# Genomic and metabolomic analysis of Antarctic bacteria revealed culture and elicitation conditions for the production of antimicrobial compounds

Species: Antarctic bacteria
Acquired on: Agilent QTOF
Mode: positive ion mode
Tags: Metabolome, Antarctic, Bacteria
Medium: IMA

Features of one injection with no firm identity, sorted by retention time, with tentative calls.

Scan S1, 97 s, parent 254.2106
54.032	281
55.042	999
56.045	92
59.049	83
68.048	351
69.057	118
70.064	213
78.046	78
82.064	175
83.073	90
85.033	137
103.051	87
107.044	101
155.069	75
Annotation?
Tentative composition C15H28NO2+.
Fragment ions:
- 54.032 = C3H4N+
- 59.049 = C3H7O+
- 68.048 = C4H6N+
- 70.064 = C4H8N+
- 82.064 = C5H8N+

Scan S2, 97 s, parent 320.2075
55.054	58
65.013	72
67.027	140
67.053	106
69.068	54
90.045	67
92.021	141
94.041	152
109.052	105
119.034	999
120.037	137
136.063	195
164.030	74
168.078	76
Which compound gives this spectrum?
Low-mass fragments fit 69.068 C5H9+, 55.054 C4H7+.

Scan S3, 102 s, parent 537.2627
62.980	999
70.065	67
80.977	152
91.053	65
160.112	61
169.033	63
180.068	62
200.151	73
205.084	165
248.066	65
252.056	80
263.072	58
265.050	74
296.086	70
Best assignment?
Low-mass fragments fit 160.112 C11H14N+, 70.065 C4H8N+.
